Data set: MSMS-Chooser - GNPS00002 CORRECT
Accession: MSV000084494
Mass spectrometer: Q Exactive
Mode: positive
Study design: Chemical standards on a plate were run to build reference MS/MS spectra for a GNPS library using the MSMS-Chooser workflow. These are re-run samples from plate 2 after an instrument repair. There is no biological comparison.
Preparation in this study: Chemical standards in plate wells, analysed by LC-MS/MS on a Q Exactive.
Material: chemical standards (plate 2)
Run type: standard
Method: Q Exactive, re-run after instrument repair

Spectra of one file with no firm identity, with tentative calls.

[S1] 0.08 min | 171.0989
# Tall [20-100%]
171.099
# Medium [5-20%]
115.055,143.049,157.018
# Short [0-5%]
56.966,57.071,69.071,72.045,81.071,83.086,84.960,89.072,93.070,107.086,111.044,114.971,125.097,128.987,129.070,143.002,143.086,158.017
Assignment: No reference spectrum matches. No formula scored well. Small ions: 111.044 C6H7O2+.

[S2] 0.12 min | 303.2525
# Tall [20-100%]
57.071 [C4H9+],69.071 [C5H9+],71.086 [C5H11+],81.071 [C6H9+],84.960,85.102 [C6H13+],95.086 [C7H11+],109.102 [C8H13+ (C9H22O4 lost)],147.092,211.206 [C14H27O+ (C3H8O3 lost)],285.243 [C17H33O3+ (H2O lost)]
# Medium [5-20%]
67.055 [C5H7+],83.086 [C6H11+],97.065 [C6H9O+],97.102 [C7H13+],102.092,111.117 [C8H15+ (C9H20O4 lost)],121.102 [C9H13+ (C8H22O4 lost)],123.117 [C9H15+ (C8H20O4 lost)],131.086 [C10H11+ (C7H24O4 lost)],133.101 [C10H13+ (C7H22O4 lost)],147.117 [C11H15+ (C6H20O4 lost)]
Assignment: Composition C17H35O4+; not identified further.

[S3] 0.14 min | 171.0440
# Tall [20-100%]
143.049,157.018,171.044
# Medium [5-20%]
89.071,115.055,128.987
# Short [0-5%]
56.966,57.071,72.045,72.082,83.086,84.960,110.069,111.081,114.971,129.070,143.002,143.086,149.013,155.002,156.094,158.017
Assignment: Composition C11H7O2+; not identified further. This ion alone may not settle the call.

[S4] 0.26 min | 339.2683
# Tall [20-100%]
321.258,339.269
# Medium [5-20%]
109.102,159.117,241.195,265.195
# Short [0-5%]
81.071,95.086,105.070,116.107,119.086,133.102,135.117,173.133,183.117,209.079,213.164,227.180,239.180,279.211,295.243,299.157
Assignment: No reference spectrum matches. Tentative formulas, best first: C24H35O+ (78% of fragment height). If C24H35O+: main product ions: 321.258 C24H33+, 295.243 C22H31+, 279.211 C21H27+, 265.195 C20H25+, 239.180 C18H23+, 227.180 C17H23+, 213.164 C16H21+, 183.117 C14H15+, 173.133 C13H17+, 159.117 C12H15+, 135.117 C10H15+, 133.102 C10H13+, 119.086 C9H11+, 109.102 C8H13+, 105.070 C8H9+, 95.086 C7H11+, 81.071 C6H9+.

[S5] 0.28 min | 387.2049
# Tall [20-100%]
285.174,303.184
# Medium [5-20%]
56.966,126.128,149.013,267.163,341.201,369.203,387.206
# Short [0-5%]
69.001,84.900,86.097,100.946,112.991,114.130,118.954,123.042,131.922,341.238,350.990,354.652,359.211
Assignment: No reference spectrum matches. No formula scored well. Losses from the precursor: CH2O2 to 341.201. Small ions: 126.128 C8H16N+.
